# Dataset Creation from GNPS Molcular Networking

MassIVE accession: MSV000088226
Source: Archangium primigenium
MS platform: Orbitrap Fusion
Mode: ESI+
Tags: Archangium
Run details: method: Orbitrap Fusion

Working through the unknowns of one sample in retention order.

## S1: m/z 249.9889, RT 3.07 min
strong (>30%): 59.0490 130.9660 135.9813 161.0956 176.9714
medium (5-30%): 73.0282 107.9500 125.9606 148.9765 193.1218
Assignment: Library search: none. No formula scored well.

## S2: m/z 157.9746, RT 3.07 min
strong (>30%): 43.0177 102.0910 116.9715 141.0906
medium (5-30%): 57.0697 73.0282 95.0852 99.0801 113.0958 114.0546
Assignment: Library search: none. No formula scored well.

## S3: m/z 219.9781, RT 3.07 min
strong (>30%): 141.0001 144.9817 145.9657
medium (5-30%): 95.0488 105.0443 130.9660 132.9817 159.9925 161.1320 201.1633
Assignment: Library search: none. No formula scored well.

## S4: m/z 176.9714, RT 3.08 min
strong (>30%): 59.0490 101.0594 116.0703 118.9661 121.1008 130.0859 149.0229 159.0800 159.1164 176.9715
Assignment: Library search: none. No formula scored well.

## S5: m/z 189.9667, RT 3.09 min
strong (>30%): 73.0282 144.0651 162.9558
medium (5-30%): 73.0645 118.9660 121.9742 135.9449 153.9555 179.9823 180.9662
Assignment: Reads as inorganic or metal-containing ion. Estimated probability 0.80.

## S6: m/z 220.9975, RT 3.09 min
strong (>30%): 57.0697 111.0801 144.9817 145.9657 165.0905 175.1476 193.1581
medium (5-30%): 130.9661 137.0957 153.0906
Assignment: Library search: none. No formula scored well. Neutral losses: C2H5NO2 to 145.9657.

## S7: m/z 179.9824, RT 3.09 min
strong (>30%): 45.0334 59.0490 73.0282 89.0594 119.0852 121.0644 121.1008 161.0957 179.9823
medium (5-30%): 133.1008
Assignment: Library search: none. No formula scored well.

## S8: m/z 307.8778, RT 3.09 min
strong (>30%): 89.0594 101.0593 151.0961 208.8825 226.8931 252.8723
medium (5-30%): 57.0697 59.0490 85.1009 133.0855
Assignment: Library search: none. No formula scored well. By mass alone: 101.0593 C5H9O2+, 89.0594 C4H9O2+, 85.1009 C6H13+, 59.0490 C3H7O+, 57.0697 C4H9+. Possible markers: 89.0594 (polyethylene glycol unit).

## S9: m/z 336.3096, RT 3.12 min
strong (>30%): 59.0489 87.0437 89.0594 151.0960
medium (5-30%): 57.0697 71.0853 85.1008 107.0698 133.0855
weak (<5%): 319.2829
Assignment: Tentatively Triethylene Glycol Monododecyl Ether, CCCCCCCCCCCCOCCOCCOCCO or a related isomer (C18H38O4, [M+NH4]+). Class: Organooxygen compounds. Estimated probability 0.50.
Peak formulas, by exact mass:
57.0697 C4H9+
59.0489 C3H7O+
71.0853 C5H11+
85.1008 C6H13+
87.0437 C4H7O2+
107.0698 C4H11O3+
151.0960 C6H15O4+
319.2829 C18H39O4+
Possible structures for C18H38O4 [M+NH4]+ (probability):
Triethylene Glycol Monododecyl Ether, CCCCCCCCCCCCOCCOCCOCCO, p=0.50
none of these, p=0.50

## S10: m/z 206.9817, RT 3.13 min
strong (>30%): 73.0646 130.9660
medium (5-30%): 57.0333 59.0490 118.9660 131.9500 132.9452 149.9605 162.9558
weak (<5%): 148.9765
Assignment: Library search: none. No formula scored well. Neutral losses: C2H5NO2 to 131.9500.

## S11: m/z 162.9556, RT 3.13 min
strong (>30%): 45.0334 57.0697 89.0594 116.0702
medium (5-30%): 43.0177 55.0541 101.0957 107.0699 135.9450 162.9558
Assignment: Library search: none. No formula scored well. Neutral losses: HCN to 135.9450.

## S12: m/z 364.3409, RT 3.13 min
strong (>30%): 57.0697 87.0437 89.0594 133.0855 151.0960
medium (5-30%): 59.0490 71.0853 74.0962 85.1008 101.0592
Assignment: Ion formula probably C20H46NO4+. Estimated probability 0.83.
Peak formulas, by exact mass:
57.0697 C4H9+
59.0490 C3H7O+
71.0853 C5H11+
85.1008 C6H13+
87.0437 C4H7O2+
101.0592 C5H9O2+
151.0960 C6H15O4+

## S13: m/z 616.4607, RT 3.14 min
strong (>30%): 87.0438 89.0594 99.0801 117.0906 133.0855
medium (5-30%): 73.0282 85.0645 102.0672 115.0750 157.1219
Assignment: Likely formula C30H62O11 ([M+NH4]+, ion C30H66NO11+). Estimated probability 0.88.
Peak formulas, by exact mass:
73.0282 C3H5O2+
85.0645 C5H9O+
87.0438 C4H7O2+
89.0594 C4H9O2+
99.0801 C6H11O+
115.0750 C6H11O2+
117.0906 C6H13O2+
157.1219 C9H17O2+

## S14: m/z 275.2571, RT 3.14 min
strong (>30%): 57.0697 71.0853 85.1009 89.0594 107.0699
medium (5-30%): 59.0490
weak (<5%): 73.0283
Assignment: Likely 2-(2-dodecoxyethoxy)ethanol, CCCCCCCCCCCCOCCOCCO or a close isomer (C16H34O3, [M+H]+). Estimated probability 0.77.
Peak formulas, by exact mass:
57.0697 C4H9+
59.0490 C3H7O+
71.0853 C5H11+
73.0283 C3H5O2+
85.1009 C6H13+
107.0699 C4H11O3+
Possible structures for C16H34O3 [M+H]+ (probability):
2-(2-dodecoxyethoxy)ethanol, CCCCCCCCCCCCOCCOCCO, p=0.77
none of these, p=0.23

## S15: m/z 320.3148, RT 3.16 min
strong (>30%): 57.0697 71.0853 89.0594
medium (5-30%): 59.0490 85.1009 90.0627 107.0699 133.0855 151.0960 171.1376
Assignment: Ion formula probably C18H42NO3+. Estimated probability 0.70.
Peak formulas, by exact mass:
57.0697 C4H9+
59.0490 C3H7O+
71.0853 C5H11+
85.1009 C6H13+
107.0699 C4H11O3+
171.1376 C10H19O2+
Possible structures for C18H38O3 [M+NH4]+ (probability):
2-(2-tetradecoxyethoxy)ethanol, CCCCCCCCCCCCCCOCCOCCO, p=0.23
none of these, p=0.77

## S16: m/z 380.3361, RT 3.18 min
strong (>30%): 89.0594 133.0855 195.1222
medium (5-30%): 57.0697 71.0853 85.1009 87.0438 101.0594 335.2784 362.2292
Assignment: Likely 3,6,9,12-Tetraoxatetracosan-1-ol, CCCCCCCCCCCCOCCOCCOCCOCCO or a close isomer (C20H42O5, [M+NH4]+). Estimated probability 0.77.
Peak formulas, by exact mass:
57.0697 C4H9+
71.0853 C5H11+
85.1009 C6H13+
87.0438 C4H7O2+
101.0594 C5H9O2+
195.1222 C8H19O5+
335.2784 C18H39O5+
Possible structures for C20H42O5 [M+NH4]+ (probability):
3,6,9,12-Tetraoxatetracosan-1-ol, CCCCCCCCCCCCOCCOCCOCCOCCO, p=0.77
2-[2-[2-[2-(5-methylundecoxy)ethoxy]ethoxy]ethoxy]ethanol, CCCCCCC(C)CCCCOCCOCCOCCOCCO, p=0.05
none of these, p=0.18

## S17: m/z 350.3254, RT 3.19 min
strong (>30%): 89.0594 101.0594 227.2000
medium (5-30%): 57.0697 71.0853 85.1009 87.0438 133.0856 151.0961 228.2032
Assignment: Likely formula C19H40O4 ([M+NH4]+, ion C19H44NO4+). Estimated probability 0.88.
Peak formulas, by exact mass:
57.0697 C4H9+
71.0853 C5H11+
85.1009 C6H13+
87.0438 C4H7O2+
101.0594 C5H9O2+
151.0961 C6H15O4+
Possible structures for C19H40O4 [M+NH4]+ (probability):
2-[2-(2-tridecoxyethoxy)ethoxy]ethanol, CCCCCCCCCCCCCOCCOCCOCCO, p=0.45
2-[2-[2-(11-methyldodecoxy)ethoxy]ethoxy]ethanol, CC(C)CCCCCCCCCCOCCOCCOCCO, p=0.05
none of these, p=0.50

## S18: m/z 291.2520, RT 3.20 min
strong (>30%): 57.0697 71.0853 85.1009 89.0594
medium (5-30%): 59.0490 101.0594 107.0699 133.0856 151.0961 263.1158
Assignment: Tentatively 2-[2-(2-decoxyethoxy)ethoxy]ethanol, CCCCCCCCCCOCCOCCOCCO or a related isomer (C16H34O4, [M+H]+). Class: Organooxygen compounds. Estimated probability 0.55.
Peak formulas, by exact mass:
57.0697 C4H9+
59.0490 C3H7O+
71.0853 C5H11+
85.1009 C6H13+
101.0594 C5H9O2+
107.0699 C4H11O3+
151.0961 C6H15O4+
Possible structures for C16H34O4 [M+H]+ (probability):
2-[2-(2-decoxyethoxy)ethoxy]ethanol, CCCCCCCCCCOCCOCCOCCO, p=0.55
2-[2-(2-decan-2-yloxyethoxy)ethoxy]ethanol, CCCCCCCCC(C)OCCOCCOCCO, p=0.04
none of these, p=0.41

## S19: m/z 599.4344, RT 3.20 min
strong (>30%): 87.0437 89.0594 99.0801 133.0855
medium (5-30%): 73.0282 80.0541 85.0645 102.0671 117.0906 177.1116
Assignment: Ion formula probably C30H63O11+. Estimated probability 0.70.
Peak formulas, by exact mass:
73.0282 C3H5O2+
85.0645 C5H9O+
87.0437 C4H7O2+
89.0594 C4H9O2+
99.0801 C6H11O+
117.0906 C6H13O2+
177.1116 C8H17O4+

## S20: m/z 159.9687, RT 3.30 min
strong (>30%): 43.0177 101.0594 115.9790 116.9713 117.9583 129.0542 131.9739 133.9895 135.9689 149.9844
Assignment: Likely iron adduct ion: FeC3H6NO3+. Estimated probability 0.97.

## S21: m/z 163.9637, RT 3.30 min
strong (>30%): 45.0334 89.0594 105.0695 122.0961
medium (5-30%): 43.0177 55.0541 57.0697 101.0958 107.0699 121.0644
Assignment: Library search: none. No formula scored well.

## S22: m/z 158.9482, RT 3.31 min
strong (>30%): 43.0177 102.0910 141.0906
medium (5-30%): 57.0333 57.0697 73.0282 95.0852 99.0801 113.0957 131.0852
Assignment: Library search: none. No formula scored well.

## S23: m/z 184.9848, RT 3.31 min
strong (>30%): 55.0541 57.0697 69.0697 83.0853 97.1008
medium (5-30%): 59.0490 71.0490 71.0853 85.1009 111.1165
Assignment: Reads as inorganic or metal-containing ion. A better scan would help confirm this. Estimated probability 0.78.

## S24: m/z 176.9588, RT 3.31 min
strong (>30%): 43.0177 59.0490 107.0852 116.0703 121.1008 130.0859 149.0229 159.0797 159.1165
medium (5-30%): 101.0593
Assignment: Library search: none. No formula scored well.

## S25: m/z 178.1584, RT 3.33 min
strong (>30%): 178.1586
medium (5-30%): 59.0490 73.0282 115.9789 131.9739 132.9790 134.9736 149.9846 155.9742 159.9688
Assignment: Ion formula probably C12H20N+. A better scan would help confirm this.

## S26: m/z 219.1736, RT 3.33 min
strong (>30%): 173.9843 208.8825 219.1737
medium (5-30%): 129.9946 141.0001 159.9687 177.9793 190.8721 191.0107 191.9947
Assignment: Ion formula probably C15H23O+. Some main peaks are unassigned, so the spectrum may be mixed.

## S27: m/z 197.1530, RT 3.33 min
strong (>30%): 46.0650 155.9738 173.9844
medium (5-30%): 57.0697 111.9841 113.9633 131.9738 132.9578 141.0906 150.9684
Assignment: Composition C12H21O2+; not identified further. A better scan would help confirm this. Some main peaks are unassigned, so the spectrum may be mixed.

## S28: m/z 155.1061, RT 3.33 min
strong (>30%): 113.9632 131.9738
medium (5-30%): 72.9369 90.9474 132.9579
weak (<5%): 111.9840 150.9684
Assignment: Composition C9H15O2+; not identified further. A better scan would help confirm this. Some main peaks are unassigned, so the spectrum may be mixed.

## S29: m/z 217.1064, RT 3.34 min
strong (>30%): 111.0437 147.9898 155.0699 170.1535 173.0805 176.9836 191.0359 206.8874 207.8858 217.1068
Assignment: Ion formula probably C10H17O5+. A better scan would help confirm this. Some main peaks are unassigned, so the spectrum may be mixed.

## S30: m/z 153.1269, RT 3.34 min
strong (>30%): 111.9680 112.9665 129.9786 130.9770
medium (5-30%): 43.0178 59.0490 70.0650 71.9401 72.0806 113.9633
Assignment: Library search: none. No formula scored well. By mass alone: 59.0490 C3H7O+, 43.0178 C2H3O+.

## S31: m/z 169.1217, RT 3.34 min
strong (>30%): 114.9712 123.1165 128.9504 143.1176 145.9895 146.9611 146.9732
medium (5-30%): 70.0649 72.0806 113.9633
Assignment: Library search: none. No formula scored well. Neutral losses: CH2O2 to 123.1165. By mass alone: 123.1165 C9H15+.

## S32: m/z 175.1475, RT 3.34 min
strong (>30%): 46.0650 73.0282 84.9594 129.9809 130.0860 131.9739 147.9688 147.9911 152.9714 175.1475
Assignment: Ion formula probably C13H19+. The call may need more than this one scan. Some main peaks are unassigned, so the spectrum may be mixed.

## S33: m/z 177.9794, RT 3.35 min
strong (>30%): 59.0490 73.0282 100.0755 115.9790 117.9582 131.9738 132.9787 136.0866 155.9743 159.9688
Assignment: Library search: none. No formula scored well. Neutral losses: H2O to 159.9688, CH2O2 to 131.9738, C2H4O2 to 117.9582.

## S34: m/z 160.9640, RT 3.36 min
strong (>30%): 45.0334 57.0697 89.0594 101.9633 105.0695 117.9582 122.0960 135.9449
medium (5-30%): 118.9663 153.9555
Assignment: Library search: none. No formula scored well. Neutral losses: HNCO to 117.9582.
